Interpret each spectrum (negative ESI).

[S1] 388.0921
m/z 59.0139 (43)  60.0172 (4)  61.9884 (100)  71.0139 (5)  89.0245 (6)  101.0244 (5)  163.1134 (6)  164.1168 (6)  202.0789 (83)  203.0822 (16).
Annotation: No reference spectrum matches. Formula candidates: C14H19N3O8P- (89% of fragment height). The spectrum may be mixed. Elutes at 1.5 min. CE 40.

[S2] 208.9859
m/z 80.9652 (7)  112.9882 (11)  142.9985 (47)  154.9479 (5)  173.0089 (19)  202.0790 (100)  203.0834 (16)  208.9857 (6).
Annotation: Best ion formula, uncertain: C6H6ClO6-. Much of the strong signal is not assigned to this ion. The spectrum may be mixed. Elutes at 1.6 min. CE 40.

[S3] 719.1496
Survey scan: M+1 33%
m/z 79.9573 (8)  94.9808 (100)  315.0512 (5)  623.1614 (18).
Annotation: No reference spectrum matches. Formula candidates: C29H35O19S- (100% of fragment height). Elutes at 1.5 min. CE 40.

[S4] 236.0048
m/z 61.9884 (100)  101.9411 (4)  142.9984 (4)[C5H3O5- (CH3NO4 lost)]  202.0789 (53)  203.0820 (8).
Annotation: Best ion formula, uncertain: C6H6NO9-. Estimated probability 0.52. Elutes at 1.5 min. CE 40.

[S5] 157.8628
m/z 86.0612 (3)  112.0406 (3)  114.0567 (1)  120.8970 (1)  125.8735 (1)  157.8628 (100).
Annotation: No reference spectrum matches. No formula scored well. Elutes at 1.6 min. CE 40.

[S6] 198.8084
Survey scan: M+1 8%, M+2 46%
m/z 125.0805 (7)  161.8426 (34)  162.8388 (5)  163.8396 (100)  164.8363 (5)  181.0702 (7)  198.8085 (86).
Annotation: Reads as inorganic or metal-containing ion. Estimated probability 0.80. Elutes at 1.6 min. CE 40.

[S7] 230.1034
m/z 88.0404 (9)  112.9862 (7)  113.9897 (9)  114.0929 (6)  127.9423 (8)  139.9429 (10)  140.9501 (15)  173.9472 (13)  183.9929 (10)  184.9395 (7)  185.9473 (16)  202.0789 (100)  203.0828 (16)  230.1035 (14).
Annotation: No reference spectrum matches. No formula scored well. The spectrum may be mixed. Elutes at 1.5 min. CE 40.

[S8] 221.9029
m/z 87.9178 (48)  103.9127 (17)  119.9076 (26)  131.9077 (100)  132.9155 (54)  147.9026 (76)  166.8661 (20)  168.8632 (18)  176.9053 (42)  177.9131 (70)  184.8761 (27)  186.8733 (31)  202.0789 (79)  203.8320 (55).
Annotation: Reads as inorganic or metal-containing ion. Estimated probability 0.65. Elutes at 1.6 min. CE 40.

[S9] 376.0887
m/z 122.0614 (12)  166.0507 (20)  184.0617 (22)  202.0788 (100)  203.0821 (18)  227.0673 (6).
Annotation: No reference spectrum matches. No formula scored well. Elutes at 1.5 min. CE 40.

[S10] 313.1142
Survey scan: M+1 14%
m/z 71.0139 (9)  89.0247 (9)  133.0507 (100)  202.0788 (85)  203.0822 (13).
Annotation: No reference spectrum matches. No formula scored well. Losses from the precursor: C6H12O6 to 133.0507. Elutes at 1.5 min. CE 40.

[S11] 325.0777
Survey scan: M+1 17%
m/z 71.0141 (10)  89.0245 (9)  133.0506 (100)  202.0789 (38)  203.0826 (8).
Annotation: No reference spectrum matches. No formula scored well. Elutes at 1.5 min. CE 40.

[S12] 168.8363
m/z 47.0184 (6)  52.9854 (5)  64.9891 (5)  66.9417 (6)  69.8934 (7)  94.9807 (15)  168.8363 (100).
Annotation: Reads as inorganic or metal-containing ion. Estimated probability 0.65. Elutes at 1.5 min. CE 40.

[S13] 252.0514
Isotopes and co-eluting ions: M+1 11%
m/z 71.0139 (9)[C3H3O2-]  93.0344 (14)[C6H5O- (piece *c1ccccc1O)]  115.0037 (13)[C4H3O4- (piece *C(CC(=O)O)C(=O)O)]  118.0299 (11)[C7H4NO-]  136.0404 (100)[C7H6NO2- (piece *NC(=O)c1ccccc1O)]  137.0242 (5)[C7H5O3-]  164.0723 (8)[C9H10NO2- (C2O4 lost)]  202.0788 (81)  203.0833 (12)  208.0620 (9)[C10H10NO4- (CO2 lost)]  252.0509 (41)[precursor].
Annotation: Likely N-Salicyloylaspartic acid, O=C(O)CC(NC(=O)c1ccccc1O)C(=O)O (C11H11NO6, [M-H]-). Estimated probability 0.71. Elutes at 1.4 min. CE 40.
Candidates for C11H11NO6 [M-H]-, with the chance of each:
- N-Salicyloylaspartic acid, O=C(O)CC(NC(=O)c1ccccc1O)C(=O)O, p=0.71
- not listed, p=0.29

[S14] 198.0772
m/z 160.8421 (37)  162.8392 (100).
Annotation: Best ion formula, uncertain: C9H12NO4-. Much of the strong signal is not assigned to this ion. The spectrum may be mixed. Elutes at 1.6 min. CE 40.

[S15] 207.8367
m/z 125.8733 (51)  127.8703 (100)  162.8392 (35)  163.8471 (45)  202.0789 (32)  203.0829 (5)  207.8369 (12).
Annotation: Reads as inorganic or metal-containing ion. Estimated probability 0.80. Elutes at 1.6 min. CE 40.

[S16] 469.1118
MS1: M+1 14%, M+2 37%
m/z 59.0139 (20)[C2H3O2-]  71.0139 (17)[C3H3O2-]  89.0245 (26)[C3H5O3-]  101.0244 (8)[C4H5O3-]  125.0245 (14)[C6H5O3-]  149.0458 (6)[C5H9O5-]  202.0789 (80)  203.0827 (15)  227.0573 (13)  233.0676 (12)[C9H13O7-]  293.0880 (53)[C11H17O9-]  433.1355 (100)[C18H25O12- (HCl lost)]  469.1130 (34)[precursor].
Annotation: [M+Cl]- of C18H26O12; a weak lead is COc1cc(OC2OC(COC3OCC(O)(CO)C3O)C(O)C(O)C2O)ccc1O or something close to it. Estimated probability 0.52. Elutes at 1.6 min. CE 40.
Candidates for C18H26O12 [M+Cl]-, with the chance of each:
- COc1cc(OC2OC(COC3OCC(O)(CO)C3O)C(O)C(O)C2O)ccc1O, p=0.13
- COc1cc(OC2OC(COC3OCC(O)C(O)C3O)C(O)C(O)C2O)ccc1O, p=0.08
- COc1cc(O)cc(OC2OC(COC3OCC(O)(CO)C3O)C(O)C(O)C2O)c1, p=0.03
- not listed, p=0.76

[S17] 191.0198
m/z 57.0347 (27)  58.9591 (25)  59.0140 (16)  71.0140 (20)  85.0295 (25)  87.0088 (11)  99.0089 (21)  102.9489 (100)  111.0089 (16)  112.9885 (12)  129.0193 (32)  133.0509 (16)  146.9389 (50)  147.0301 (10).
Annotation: Ion C6H7O7-, likely [M-H]- of C6H8O7; structure open. The spectrum may be mixed. Elutes at 1.6 min. CE 40.

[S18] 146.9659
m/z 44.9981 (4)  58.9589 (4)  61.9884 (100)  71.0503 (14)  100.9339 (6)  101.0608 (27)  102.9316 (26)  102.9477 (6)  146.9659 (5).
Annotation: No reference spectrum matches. No formula scored well. The spectrum may be mixed. Elutes at 1.5 min. CE 40.

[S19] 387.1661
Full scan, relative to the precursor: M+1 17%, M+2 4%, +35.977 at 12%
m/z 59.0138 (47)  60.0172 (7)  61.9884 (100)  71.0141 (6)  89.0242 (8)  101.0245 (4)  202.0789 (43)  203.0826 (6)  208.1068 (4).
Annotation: Best ion formula, uncertain: C18H27O9-. Much of the strong signal is not assigned to this ion. Elutes at 1.5 min. CE 40.

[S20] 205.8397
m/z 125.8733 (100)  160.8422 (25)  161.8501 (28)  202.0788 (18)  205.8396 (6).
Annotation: Reads as inorganic or metal-containing ion. Estimated probability 0.80. Elutes at 1.6 min. CE 40.

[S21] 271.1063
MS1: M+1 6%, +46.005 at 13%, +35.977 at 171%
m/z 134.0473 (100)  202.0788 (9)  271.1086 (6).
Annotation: Ion formula C13H16N2NaO3-; adduct and structure open. This ion alone may not settle the call. Elutes at 1.6 min. CE 40.

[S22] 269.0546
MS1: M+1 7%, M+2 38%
m/z 87.0565 (6)[C3H7N2O-]  101.0357 (5)[C3H5N2O2-]  115.0516 (13)[C4H7N2O2-]  125.0358 (10)[C5H5N2O2-]  133.0511 (8)[C5H9O4-]  143.0462 (90)[C5H7N2O3-]  202.0788 (100)  203.0827 (17)  227.0614 (5)  233.0777 (34)[C8H13N2O6- (HCl lost)]  269.0552 (7)[precursor].
Annotation: Ion C8H14ClN2O6-, likely [M+Cl]- of C8H14N2O6; structure open. A better scan would help confirm this. Estimated probability 0.89. Elutes at 1.6 min. CE 40.
Candidates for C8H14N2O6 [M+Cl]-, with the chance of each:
- O=CNCC(=O)NC1OC(CO)C(O)C1O, p=0.22
- O=CNCC(=O)NC1OCC(O)C(O)C1O (in silico), p=0.09
- NC(=O)CN(C=O)C1OC(CO)C(O)C1O, p=0.05
- not listed, p=0.64

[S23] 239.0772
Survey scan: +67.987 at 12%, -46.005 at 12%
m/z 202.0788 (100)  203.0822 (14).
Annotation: Best ion formula, uncertain: C8H15O8-. Much of the strong signal is not assigned to this ion. Elutes at 1.5 min. CE 40.

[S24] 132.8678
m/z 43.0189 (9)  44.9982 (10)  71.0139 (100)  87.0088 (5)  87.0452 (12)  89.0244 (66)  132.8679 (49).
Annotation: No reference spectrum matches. No formula scored well. The spectrum may be mixed. Elutes at 1.5 min. CE 40.

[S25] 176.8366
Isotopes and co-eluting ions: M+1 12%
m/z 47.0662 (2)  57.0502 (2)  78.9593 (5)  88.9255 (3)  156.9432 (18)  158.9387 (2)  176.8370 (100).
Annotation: Reads as inorganic or metal-containing ion. Estimated probability 0.65. Elutes at 1.6 min. CE 40.

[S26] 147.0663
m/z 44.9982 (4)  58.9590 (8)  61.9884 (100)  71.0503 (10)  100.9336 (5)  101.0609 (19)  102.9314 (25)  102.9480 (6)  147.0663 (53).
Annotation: Ion formula C6H11O4-; adduct and structure open. Much of the strong signal is not assigned to this ion. The spectrum may be mixed. Elutes at 1.5 min. CE 40.

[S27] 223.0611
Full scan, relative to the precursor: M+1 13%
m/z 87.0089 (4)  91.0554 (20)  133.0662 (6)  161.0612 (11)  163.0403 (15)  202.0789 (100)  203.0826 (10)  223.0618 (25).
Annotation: Best ion formula, uncertain: C11H11O5-. Much of the strong signal is not assigned to this ion. Elutes at 1.4 min. CE 40.

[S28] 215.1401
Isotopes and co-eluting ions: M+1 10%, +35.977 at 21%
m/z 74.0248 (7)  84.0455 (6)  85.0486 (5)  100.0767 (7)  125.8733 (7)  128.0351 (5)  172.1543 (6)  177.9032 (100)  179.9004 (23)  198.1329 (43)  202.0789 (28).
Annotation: Ion formula C10H19N2O3-; adduct and structure open. A better scan would help confirm this. Much of the strong signal is not assigned to this ion. Elutes at 1.6 min. CE 40.

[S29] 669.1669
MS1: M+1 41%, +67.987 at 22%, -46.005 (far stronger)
m/z 168.0065 (11)[C7H4O5-•]  202.0789 (100)  203.0836 (13)  271.0245 (8)  299.0205 (10)  314.0435 (11)[C16H10O7-•]  315.0519 (7)[C16H11O7-]  623.1639 (32)  669.1665 (21)[precursor].
Annotation: Best ion formula, uncertain: C29H33O18-. Estimated probability 0.89. Elutes at 1.4 min. CE 40.

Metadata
Instrument: Thermo Orbitrap Exploris 240
Preparation in this study: Frozen ground tissue extracted with biphasic MTBE/water/acetonitrile; aqueous phase analysed by HILIC ( BEH) on Orbitrap Exploris 240, negative mode; MS/MS on pooled samples.
Run type: pooled QC
Sample metadata: treatment factor: No Treatment; chromatography: HILIC; Acquity BEH (50 mm length × 2.1 mm i.d. 1.7 µm particle size); tissue factor: Pooled Sample; material: Plant
Project: Untargeted analysis of Gastrolobium bilobum
